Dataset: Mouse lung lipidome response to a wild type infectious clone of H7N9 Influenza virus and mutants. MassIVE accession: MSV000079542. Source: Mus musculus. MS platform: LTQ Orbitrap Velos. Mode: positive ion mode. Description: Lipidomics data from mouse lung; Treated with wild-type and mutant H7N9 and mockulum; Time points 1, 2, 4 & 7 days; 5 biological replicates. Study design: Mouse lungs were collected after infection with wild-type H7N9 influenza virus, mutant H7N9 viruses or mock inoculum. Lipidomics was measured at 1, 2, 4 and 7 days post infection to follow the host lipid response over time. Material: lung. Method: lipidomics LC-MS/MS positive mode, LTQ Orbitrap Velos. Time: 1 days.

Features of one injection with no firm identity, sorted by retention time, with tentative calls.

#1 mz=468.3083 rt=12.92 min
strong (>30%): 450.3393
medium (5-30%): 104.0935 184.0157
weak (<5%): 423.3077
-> Ion formula probably C22H47NO7P+. A better scan would help confirm this. Much of the strong signal is not assigned to this ion.

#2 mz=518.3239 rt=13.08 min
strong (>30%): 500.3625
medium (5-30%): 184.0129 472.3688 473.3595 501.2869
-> Ion formula C26H49NO7P+; adduct and structure open. A better scan would help confirm this. Much of the strong signal is not assigned to this ion.

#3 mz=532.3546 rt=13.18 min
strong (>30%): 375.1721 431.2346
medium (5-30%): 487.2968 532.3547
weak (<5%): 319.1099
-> Losses from the precursor: C2H7N to 487.2968. Formula candidates: C31H51NO4P+ 0.29. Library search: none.

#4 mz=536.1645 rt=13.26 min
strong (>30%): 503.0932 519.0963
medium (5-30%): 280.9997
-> Likely siloxane background ion. A better scan would help confirm this.

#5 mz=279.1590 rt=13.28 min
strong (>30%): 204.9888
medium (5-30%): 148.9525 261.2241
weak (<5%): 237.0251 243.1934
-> Ion formula C16H23O4+; adduct and structure open. A better scan would help confirm this. Much of the strong signal is not assigned to this ion.

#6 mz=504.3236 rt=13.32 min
strong (>30%): 375.1720 [C21H28O4P+ loss of C8H19N] 431.2342 [C25H36O4P+ loss of C4H11N]
medium (5-30%): 319.1082 [C17H20O4P+ loss of C12H27N] 487.2957 [C29H44O4P+ loss of NH3]
-> Ion formula probably C29H47NO4P+.
Chance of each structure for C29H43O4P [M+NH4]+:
- CC(C)(C)c1cc2c(c(C(C)(C)C)c1)OP(=O)(O)Oc1c(cc(C(C)(C)C)cc1C(C)(C)C)C2 (29%)
- not listed (71%)

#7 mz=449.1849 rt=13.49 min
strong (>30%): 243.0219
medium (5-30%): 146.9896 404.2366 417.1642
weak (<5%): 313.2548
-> Formula candidates: C21H29N4O5S+ 0.10. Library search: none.

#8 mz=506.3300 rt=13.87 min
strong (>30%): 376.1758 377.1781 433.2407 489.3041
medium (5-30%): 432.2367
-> Losses from the precursor: NH3 to 489.3041. No confident formula. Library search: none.

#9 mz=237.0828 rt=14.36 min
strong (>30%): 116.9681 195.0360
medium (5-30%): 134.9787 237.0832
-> Probably not a sample metabolite as such: calcium adduct ion, CaC8H21O3S+.

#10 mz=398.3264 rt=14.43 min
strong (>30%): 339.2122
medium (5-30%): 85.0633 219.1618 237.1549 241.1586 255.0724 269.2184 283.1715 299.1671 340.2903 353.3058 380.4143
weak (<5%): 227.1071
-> Ion formula C23H44NO4+; adduct and structure open. A better scan would help confirm this. Much of the strong signal is not assigned to this ion.

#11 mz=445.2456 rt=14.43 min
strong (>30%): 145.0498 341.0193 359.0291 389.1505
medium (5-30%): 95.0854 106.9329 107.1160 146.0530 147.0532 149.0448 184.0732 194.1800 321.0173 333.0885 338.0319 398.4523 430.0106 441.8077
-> Likely siloxane background ion. A better scan would help confirm this.

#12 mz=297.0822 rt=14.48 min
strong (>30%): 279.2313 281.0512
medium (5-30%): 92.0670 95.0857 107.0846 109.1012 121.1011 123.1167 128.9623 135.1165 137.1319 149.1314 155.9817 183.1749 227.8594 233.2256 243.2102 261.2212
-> Likely siloxane background ion. A better scan would help confirm this.

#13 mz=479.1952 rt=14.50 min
strong (>30%): 117.0101 127.0155 [C2H8O4P+] 147.0205 [C5H8O3P+] 179.0466 [C6H12O4P+] 273.0287 [C7H15O7P2+]
medium (5-30%): 165.0311 [C5H10O4P+] 195.0415 [C6H12O5P+] 206.9816 [C2H9O7P2+] 209.0571 [C7H14O5P+] 211.0518 [C10H12O3P+] 227.0678 243.0181 [C6H13O6P2+] 323.1769 [C18H28O3P+ loss of C3H9O5P] 338.2771 353.1877 [C19H30O4P+ loss of C2H7O4P] 479.1947 [precursor]
weak (<5%): 159.0205 [C6H8O3P+]
-> C21H37O8P2+; most likely C21H36O8P2 as [M+H]+. No structure assigned.
Chance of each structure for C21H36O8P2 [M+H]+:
- COP(=O)(OC)OCC1(CO)COP(Oc2ccc(C(C)(C)C)cc2C(C)(C)C)OC1 (in silico) (13%)
- not listed (87%)

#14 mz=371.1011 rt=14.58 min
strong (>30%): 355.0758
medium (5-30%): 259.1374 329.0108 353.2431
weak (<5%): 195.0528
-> Likely siloxane background ion. A better scan would help confirm this.

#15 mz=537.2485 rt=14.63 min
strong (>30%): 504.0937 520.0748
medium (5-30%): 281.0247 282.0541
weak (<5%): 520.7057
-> Likely siloxane background ion. A better scan would help confirm this.

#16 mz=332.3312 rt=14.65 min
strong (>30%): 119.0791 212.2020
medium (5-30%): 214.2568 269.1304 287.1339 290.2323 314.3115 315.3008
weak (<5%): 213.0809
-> Ion formula C23H42N+; adduct and structure open. A better scan would help confirm this. Much of the strong signal is not assigned to this ion.

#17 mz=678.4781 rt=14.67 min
strong (>30%): 121.0648 [C8H9O+] 133.0858 [C6H13O3+] 247.2053 [C17H27O+] 291.2317 [C19H31O2+]
medium (5-30%): 135.0801 [C9H11O+] 147.0803 [C10H11O+] 149.0956 [C10H13O+] 163.1110 [C11H15O+] 165.0907 [C10H13O2+] 177.1118 [C8H17O4+] 184.0730
weak (<5%): 209.1155
-> [M+NH4]+ of C35H64O11; a weak lead is CCCCCCCCCc1ccc(OCCOCCOCCOCCOCCOCCOCCOCCOCCOCCO)cc1 or something close to it. Likely class: Phenol ethers.
Chance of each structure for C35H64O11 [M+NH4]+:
- CCCCCCCCCc1ccc(OCCOCCOCCOCCOCCOCCOCCOCCOCCOCCO)cc1 (17%)
- CC(C)CC(C)CC(C)c1ccc(OCCOCCOCCOCCOCCOCCOCCOCCOCCOCCO)cc1 (6%)
- CCC(C)CCC(CC)c1ccc(OCCOCCOCCOCCOCCOCCOCCOCCOCCOCCO)cc1 (6%)
- CCCCCCC(C)(C)c1ccc(OCCOCCOCCOCCOCCOCCOCCOCCOCCOCCO)cc1 (4%)
- CC(C)CCCCCCc1ccc(OCCOCCOCCOCCOCCOCCOCCOCCOCCOCCO)cc1 (3%)
- not listed (64%)

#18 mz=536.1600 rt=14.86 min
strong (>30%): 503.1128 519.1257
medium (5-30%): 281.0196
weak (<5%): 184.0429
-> Likely siloxane background ion. A better scan would help confirm this.

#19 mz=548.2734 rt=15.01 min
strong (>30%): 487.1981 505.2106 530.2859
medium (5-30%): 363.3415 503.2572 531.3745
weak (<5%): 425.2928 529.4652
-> Ion formula C27H44NNaO7P+; adduct and structure open. A better scan would help confirm this. Much of the strong signal is not assigned to this ion.

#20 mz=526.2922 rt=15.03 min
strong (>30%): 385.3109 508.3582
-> Ion formula C27H45NO7P+; adduct and structure open. A better scan would help confirm this. Much of the strong signal is not assigned to this ion.

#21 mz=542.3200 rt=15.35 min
strong (>30%): 104.1070 [C5H14NO+] 483.2477 [C23H41NaO7P+ loss of C3H9N]
medium (5-30%): 146.9817 [C2H5NaO4P+] 337.2732 [C21H37O3+]
-> C26H50NNaO7P+; most likely C26H50NO7P as [M+Na]+. No structure assigned. Likely class: Glycerophospholipids.

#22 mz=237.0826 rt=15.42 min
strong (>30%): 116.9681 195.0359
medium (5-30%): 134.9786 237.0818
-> Probably not a sample metabolite as such: calcium adduct ion, CaC8H21O3S+.
